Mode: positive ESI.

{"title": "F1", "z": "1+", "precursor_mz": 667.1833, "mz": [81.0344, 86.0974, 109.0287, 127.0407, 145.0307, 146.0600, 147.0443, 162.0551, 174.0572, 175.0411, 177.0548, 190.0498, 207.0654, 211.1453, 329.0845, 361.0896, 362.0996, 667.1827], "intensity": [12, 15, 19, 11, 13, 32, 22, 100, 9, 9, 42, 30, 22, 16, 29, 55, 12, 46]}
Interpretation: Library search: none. Formula: undetermined. By mass alone: 109.0287 C6H5O2+, 86.0974 C5H12N+, 81.0344 C5H5O+. Eluted at 3.0 min.

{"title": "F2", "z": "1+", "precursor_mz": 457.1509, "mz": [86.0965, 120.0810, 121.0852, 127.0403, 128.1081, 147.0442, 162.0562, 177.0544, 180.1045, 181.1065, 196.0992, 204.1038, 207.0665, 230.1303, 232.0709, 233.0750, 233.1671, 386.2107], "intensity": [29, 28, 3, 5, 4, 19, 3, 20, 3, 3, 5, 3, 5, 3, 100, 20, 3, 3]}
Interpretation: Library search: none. Formula: undetermined. By mass alone: 120.0810 C8H10N+, 86.0965 C5H12N+. Eluted at 3.0 min.

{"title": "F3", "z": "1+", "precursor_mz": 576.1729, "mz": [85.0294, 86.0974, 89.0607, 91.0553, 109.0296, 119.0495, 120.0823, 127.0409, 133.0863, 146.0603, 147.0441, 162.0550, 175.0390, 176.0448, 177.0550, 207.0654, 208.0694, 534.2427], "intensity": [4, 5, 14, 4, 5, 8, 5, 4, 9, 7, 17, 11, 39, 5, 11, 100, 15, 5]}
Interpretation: C27H30NO13+; most likely C27H29NO13 as [M+H]+. No structure assigned. (p = 0.85). Eluted at 3.0 min.
Peak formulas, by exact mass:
- 207.0654 C11H11O4+
- 177.0550 C10H9O3+
- 175.0390 C10H7O3+
- 162.0550 C9H8NO2+
- 147.0441 C9H7O2+
- 146.0603 C9H8NO+
- 133.0863 C6H13O3+
- 119.0495 C8H7O+
- 91.0553 C7H7+
- 89.0607 C4H9O2+
- 86.0974 C5H12N+
- 85.0294 C4H5O2+

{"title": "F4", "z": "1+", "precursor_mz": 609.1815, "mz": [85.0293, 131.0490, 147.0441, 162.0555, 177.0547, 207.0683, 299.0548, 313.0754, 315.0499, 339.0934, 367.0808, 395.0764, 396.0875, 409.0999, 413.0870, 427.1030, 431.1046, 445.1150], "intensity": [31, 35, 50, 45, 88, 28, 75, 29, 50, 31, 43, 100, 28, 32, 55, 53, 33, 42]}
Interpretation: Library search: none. Formula: undetermined. By mass alone: 85.0293 C4H5O2+. Eluted at 3.0 min.

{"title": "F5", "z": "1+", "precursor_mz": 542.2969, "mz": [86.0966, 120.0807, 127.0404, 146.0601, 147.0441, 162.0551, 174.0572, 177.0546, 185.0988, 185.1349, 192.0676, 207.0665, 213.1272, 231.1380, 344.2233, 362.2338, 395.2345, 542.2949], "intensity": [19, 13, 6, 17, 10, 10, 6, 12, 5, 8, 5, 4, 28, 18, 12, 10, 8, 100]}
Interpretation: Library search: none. Formula: undetermined. Precursor loses C6H12O6 to 362.2338. By mass alone: 120.0807 C8H10N+, 86.0966 C5H12N+. Eluted at 3.0 min.

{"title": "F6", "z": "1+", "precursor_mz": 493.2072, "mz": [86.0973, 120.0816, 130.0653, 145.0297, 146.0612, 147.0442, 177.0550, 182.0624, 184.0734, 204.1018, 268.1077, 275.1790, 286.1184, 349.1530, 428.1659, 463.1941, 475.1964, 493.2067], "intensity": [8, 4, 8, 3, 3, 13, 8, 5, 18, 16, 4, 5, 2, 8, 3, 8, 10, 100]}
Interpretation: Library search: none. Formula: undetermined. Precursor loses H2O to 475.1964. By mass alone: 130.0653 C9H8N+, 120.0816 C8H10N+, 86.0973 C5H12N+. Eluted at 3.0 min.

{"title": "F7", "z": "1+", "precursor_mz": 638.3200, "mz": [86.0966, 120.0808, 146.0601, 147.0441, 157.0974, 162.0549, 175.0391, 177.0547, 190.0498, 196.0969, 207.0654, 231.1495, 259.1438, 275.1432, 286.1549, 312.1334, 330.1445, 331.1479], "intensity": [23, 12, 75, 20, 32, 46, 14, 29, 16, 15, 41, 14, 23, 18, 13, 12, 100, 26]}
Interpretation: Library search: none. Formula: undetermined. By mass alone: 120.0808 C8H10N+, 86.0966 C5H12N+. Eluted at 3.0 min.

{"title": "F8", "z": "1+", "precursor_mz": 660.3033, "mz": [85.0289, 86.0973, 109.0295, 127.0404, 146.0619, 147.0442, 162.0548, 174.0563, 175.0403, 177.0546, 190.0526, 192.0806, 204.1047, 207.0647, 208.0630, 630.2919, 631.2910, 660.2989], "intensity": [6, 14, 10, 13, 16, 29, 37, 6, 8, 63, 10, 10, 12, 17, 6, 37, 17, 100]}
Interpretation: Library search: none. Formula: undetermined. Precursor loses CH2O to 630.2919. By mass alone: 86.0973 C5H12N+, 85.0289 C4H5O2+. Eluted at 3.0 min.

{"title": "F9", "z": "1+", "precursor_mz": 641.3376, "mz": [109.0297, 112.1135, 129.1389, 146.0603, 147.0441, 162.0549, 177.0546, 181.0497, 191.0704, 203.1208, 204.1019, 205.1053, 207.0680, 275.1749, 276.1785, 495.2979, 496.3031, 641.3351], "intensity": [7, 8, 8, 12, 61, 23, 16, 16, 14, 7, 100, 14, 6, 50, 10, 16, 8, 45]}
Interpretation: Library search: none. Formula: undetermined. By mass alone: 129.1389 C7H17N2+. Eluted at 3.0 min.

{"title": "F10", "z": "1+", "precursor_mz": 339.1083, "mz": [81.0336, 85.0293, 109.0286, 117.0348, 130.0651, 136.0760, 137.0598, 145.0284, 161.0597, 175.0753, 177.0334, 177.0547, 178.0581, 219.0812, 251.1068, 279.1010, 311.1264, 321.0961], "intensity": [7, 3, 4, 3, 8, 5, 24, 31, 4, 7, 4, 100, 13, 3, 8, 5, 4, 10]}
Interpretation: Tentatively HY-N2723, COc1cc(C=CC(=O)OCC2OC(O)C(O)C(O)C2O)ccc1O or a related isomer (C16H20O9, [M+H-H2O]+). Likely class: Cinnamic acids and derivatives. (p = 0.50). Eluted at 3.0 min.
Peak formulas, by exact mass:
- 321.0961 C16H17O7+ (H2O lost)
- 177.0547 C10H9O3+
- 175.0753 C11H11O2+
- 161.0597 C10H9O2+
- 145.0284 C9H5O2+
- 137.0598 C8H9O2+
- 109.0286 C6H5O2+
- 81.0336 C5H5O+
Candidates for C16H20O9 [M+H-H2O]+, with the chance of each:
- HY-N2723, COc1cc(C=CC(=O)OCC2OC(O)C(O)C(O)C2O)ccc1O (19%)
- Feruloyl Hexoside, COc1cc(C=CC(=O)OC2OC(CO)C(O)C(O)C2O)ccc1O (14%)
- something else (67%)

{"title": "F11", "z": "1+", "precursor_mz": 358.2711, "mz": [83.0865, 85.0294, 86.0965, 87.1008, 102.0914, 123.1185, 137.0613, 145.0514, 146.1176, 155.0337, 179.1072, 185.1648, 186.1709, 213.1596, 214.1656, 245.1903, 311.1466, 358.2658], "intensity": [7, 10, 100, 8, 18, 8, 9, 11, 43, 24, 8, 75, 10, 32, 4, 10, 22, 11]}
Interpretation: C18H36N3O4+; most likely C18H35N3O4 as [M+H]+. No structure assigned. (p = 0.80). Eluted at 3.1 min.
Peak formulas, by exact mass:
- 245.1903 C17H25O+
- 213.1596 C11H21N2O2+
- 185.1648 C10H21N2O+
- 179.1072 C11H15O2+
- 155.0337 C7H7O4+
- 146.1176 C7H16NO2+
- 145.0514 C9H7NO+•
- 102.0914 C5H12NO+
- 86.0965 C5H12N+
- 85.0294 C4H5O2+
- 83.0865 C6H11+

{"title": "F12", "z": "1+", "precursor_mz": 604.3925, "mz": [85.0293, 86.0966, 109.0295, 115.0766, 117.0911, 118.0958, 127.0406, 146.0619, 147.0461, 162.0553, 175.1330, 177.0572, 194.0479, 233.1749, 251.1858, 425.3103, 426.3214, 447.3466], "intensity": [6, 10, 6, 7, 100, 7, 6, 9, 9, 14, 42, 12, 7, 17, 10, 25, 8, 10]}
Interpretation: C27H58NO13+; most likely C27H54O13 as [M+NH4]+. No structure assigned. (p = 0.75). Eluted at 3.1 min.
Peak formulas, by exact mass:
- 426.3214 C24H44NO5+
- 425.3103 C21H45O8+
- 251.1858 C12H27O5+
- 233.1749 C12H25O4+
- 177.0572 C13H7N+•
- 175.1330 C9H19O3+
- 162.0553 C9H8NO2+
- 117.0911 C6H13O2+
- 85.0293 C4H5O2+

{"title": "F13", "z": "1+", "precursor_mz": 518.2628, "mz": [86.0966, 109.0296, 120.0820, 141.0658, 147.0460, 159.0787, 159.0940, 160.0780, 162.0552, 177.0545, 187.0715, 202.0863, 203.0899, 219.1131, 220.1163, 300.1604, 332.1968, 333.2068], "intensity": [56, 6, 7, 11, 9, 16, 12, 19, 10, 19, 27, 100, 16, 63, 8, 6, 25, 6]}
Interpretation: Best ion formula, uncertain: C25H36N5O7+. (p = 0.81). Eluted at 3.1 min.
Peak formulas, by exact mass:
- 332.1968 C18H26N3O3+
- 300.1604 C18H22NO3+
- 219.1131 C12H15N2O2+
- 202.0863 C12H12NO2+
- 187.0715 C7H11N2O4+
- 177.0545 C10H9O3+
- 162.0552 C9H8NO2+
- 159.0787 C9H9N3+•
- 141.0658 C6H9N2O2+
- 86.0966 C5H12N+

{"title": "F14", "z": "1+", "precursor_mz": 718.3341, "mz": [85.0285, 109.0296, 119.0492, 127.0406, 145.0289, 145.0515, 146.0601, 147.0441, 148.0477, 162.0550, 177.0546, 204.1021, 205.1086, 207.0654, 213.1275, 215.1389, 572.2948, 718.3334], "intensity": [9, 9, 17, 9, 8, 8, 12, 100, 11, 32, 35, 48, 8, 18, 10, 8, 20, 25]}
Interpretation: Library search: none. Formula: undetermined. By mass alone: 85.0285 C4H5O2+. Eluted at 3.1 min.

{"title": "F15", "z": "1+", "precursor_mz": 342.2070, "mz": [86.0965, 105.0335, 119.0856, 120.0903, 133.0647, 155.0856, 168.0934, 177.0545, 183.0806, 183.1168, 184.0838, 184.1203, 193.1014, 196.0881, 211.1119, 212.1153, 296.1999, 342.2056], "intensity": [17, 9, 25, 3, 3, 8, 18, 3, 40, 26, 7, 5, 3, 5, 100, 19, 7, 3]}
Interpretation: Best ion formula, uncertain: C21H28NO3+. (p = 0.67). Eluted at 3.1 min.
Peak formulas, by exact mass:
- 342.2056 C21H28NO3+ precursor
- 296.1999 C20H26NO+ (CH2O2 lost)
- 211.1119 C15H15O+
- 183.1168 C14H15+
- 183.0806 C13H11O+
- 168.0934 C13H12+•
- 155.0856 C12H11+
- 119.0856 C9H11+
- 105.0335 C7H5O+
- 86.0965 C5H12N+

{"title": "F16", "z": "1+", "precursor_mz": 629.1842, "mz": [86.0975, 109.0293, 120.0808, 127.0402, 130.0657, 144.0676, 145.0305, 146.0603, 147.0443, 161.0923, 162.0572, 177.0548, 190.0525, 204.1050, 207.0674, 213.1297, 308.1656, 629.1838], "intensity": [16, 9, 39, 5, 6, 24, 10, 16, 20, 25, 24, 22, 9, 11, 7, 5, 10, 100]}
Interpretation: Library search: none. Formula: undetermined. By mass alone: 161.0923 C6H13N2O3+, 130.0657 C9H8N+, 120.0808 C8H10N+, 109.0293 C6H5O2+, 86.0975 C5H12N+. Eluted at 3.1 min.

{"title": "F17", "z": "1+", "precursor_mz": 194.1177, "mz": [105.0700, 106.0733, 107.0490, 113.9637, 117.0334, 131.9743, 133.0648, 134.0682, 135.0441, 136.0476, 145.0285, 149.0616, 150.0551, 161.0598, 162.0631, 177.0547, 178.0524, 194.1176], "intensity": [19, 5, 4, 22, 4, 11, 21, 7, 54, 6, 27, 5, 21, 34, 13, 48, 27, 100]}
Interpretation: Composition C11H16NO2+; not identified further. This scan alone may not settle the call. Eluted at 3.1 min.

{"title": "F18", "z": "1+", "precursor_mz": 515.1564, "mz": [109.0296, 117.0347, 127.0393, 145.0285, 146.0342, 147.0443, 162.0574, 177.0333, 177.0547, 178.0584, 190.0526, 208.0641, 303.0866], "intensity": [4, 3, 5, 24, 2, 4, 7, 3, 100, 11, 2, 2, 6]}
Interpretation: C26H27O11+; most likely C26H26O11 as [M+H]+. No structure assigned. Likely class: Cinnamic acids and derivatives. (p = 0.71). Eluted at 3.1 min.
Peak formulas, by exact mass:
- 303.0866 C16H15O6+
- 177.0547 C10H9O3+
- 147.0443 C9H7O2+
- 145.0285 C9H5O2+
- 127.0393 C6H7O3+
Candidates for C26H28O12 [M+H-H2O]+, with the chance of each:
- COc1cc(C=CC(=O)OC2C(O)C(O)C(O)C(OC(=O)C=Cc3ccc(O)c(OC)c3)C2O)ccc1O (9%)
- COc1cc(C=CC(=O)OC2C(O)C(O)C(OC(=O)C=Cc3ccc(O)c(OC)c3)C(O)C2O)ccc1O (6%)
- something else (85%)

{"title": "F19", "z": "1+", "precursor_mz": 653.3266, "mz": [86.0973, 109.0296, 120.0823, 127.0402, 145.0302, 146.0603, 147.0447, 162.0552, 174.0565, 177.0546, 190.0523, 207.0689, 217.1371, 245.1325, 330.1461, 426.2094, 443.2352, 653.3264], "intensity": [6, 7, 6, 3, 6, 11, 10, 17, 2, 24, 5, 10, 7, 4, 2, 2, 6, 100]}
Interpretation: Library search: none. Formula: undetermined. By mass alone: 86.0973 C5H12N+. Eluted at 3.1 min.

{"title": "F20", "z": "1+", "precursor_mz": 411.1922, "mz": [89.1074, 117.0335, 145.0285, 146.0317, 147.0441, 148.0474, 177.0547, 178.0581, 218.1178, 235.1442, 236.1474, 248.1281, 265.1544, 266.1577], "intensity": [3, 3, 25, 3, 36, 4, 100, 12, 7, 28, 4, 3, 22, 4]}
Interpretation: Likely COc1cc(C=CC(=O)NCCCCNC(=O)C=Cc2ccc(O)cc2)ccc1O (C23H26N2O5, [M+H]+). Likely class: Cinnamic acids and derivatives. (p = 0.72). Eluted at 3.2 min.
Peak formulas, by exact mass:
- 265.1544 C14H21N2O3+
- 235.1442 C13H19N2O2+
- 218.1178 C13H16NO2+
- 177.0547 C10H9O3+ feruloyl acylium
- 147.0441 C9H7O2+ coumaroyl acylium
- 145.0285 C9H5O2+
Candidates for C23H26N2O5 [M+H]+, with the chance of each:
- COc1cc(C=CC(=O)NCCCCNC(=O)C=Cc2ccc(O)cc2)ccc1O (72%)
- Coumaroyl feruloylputrescine, COc1cc(C=CC(=O)N(CCCCN)C(=O)C=Cc2ccc(O)cc2)ccc1O (4%)
- something else (24%)

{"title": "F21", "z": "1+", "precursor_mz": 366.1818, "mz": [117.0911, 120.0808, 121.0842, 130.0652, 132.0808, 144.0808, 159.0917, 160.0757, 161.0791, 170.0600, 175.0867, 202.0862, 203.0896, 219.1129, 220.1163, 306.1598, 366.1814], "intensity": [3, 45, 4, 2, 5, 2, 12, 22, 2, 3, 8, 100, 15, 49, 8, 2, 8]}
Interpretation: [M+H]+ of C21H23N3O3; probably COC(=O)C(Cc1c[nH]c2ccccc12)NC(=O)C(N)Cc1ccccc1 or a near isomer. Likely class: Carboxylic acids and derivatives. (p = 0.75). Eluted at 3.2 min.
Peak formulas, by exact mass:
- 366.1814 C21H24N3O3+ precursor
- 219.1129 C12H15N2O2+
- 202.0862 C12H12NO2+
- 175.0867 C10H11N2O+
- 160.0757 C10H10NO+
- 159.0917 C10H11N2+
- 132.0808 C9H10N+
- 120.0808 C8H10N+
Candidates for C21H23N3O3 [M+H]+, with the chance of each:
- COC(=O)C(Cc1c[nH]c2ccccc12)NC(=O)C(N)Cc1ccccc1 (75%)
- something else (25%)

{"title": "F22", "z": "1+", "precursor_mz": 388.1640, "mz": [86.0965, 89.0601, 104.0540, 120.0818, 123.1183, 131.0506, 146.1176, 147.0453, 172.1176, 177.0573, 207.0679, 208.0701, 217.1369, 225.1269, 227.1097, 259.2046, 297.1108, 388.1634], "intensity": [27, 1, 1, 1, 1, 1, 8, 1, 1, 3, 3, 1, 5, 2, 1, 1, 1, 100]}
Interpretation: [M+Na]+ of C21H23N3O3; probably COC(=O)C(Cc1c[nH]c2ccccc12)NC(=O)C(N)Cc1ccccc1 or a near isomer. Likely class: Carboxylic acids and derivatives. Another ion of the same compound would help confirm this. (p = 0.70). Eluted at 3.2 min.
Peak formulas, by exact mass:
- 388.1634 C21H23N3NaO3+ precursor
- 225.1269 C16H17O+
- 207.0679 C14H9NO+•
- 146.1176 C7H16NO2+
- 86.0965 C5H12N+

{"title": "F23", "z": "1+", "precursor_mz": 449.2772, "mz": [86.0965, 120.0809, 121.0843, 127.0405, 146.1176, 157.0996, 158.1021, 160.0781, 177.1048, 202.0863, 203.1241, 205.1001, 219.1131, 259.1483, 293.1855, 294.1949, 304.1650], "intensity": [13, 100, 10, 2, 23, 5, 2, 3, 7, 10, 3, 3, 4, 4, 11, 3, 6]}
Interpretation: Best ion formula, uncertain: C23H37N4O5+. (p = 0.58). Eluted at 3.2 min.
Peak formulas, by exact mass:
- 304.1650 C16H22N3O3+
- 293.1855 C16H25N2O3+
- 219.1131 C12H15N2O2+
- 202.0863 C12H12NO2+
- 146.1176 C7H16NO2+
- 120.0809 C8H10N+
- 86.0965 C5H12N+

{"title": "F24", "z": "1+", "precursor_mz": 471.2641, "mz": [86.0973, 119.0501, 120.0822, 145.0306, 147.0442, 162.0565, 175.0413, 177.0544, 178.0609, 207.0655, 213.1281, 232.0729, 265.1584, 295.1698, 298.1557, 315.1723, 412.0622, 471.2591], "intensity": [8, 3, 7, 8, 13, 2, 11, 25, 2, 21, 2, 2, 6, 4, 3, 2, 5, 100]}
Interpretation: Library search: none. Formula: undetermined. By mass alone: 86.0973 C5H12N+. Eluted at 3.2 min.

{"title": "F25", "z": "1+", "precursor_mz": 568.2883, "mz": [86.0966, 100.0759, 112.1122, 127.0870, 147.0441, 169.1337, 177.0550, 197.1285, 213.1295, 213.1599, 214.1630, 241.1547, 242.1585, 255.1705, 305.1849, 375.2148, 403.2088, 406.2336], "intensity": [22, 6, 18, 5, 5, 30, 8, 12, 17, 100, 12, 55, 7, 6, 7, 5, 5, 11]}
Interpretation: Best ion formula, uncertain: C27H42N3O10+. (p = 0.59). Eluted at 3.2 min.
Peak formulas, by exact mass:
- 406.2336 C21H32N3O5+
- 403.2088 C18H31N2O8+
- 305.1849 C17H25N2O3+
- 255.1705 C13H23N2O3+
- 241.1547 C12H21N2O3+
- 213.1599 C11H21N2O2+
- 197.1285 C10H17N2O2+
- 177.0550 C10H9O3+
- 169.1337 C9H17N2O+
- 147.0441 C9H7O2+
- 127.0870 C6H11N2O+
- 112.1122 C7H14N+
- 100.0759 C5H10NO+
- 86.0966 C5H12N+

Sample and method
Source: Zea mays
Instrument: Q-Exactive
Preparation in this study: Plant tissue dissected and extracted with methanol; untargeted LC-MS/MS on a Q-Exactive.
This injection: material: corn plant tissue; treatment: untreated control; extract: methanol
Title: Corn-Bacillus Interaction V
MassIVE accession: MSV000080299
